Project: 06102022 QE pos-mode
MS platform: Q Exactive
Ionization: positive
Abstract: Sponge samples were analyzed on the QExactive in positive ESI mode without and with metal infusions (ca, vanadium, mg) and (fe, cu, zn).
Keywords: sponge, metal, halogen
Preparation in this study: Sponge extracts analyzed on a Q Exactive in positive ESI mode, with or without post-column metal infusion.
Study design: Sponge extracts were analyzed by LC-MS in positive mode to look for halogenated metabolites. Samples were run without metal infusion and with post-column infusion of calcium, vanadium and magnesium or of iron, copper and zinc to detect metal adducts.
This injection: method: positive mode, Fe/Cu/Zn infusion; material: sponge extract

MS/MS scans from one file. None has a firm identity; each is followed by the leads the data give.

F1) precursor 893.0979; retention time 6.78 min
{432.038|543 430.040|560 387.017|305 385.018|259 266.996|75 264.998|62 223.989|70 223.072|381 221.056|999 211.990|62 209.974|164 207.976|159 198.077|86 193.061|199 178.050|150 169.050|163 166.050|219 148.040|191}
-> Low-mass fragments fit 169.050 C8H9O4+, 166.050 C8H8NO3+.

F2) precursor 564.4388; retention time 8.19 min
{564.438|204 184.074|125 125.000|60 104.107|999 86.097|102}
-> Ion C30H63NO6P+, likely [M+H]+ of C30H62NO6P; structure open. Likely class: Glycerophospholipids. (p = 0.94).
Annotated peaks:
- 86.097 = C5H12N+
- 104.107 = C5H14NO+
- 125.000 = C2H6O4P+
- 184.074 = C5H15NO4P+
- 564.438 = C30H63NO6P+ (precursor)

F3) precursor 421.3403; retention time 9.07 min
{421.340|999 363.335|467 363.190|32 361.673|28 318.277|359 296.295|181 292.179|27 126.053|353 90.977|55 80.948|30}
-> Likely pendecamaine, CCCCCCCCCCCCCCCC(=O)NCCC[N+](C)(C)CC(=O)[O-] or a close isomer (C23H46N2O3, [M+Na]+). (p = 0.78).
Chance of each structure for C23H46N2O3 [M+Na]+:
- pendecamaine, CCCCCCCCCCCCCCCC(=O)NCCC[N+](C)(C)CC(=O)[O-] (0.78)
- other (0.22)
Annotated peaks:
- 126.053 = C4H9NNaO2+
- 296.295 = C19H38NO+
- 318.277 = C19H37NNaO+
- 363.335 = C21H44N2NaO+ (C2H2O2 lost)
- 421.340 = C23H46N2NaO3+ (precursor)
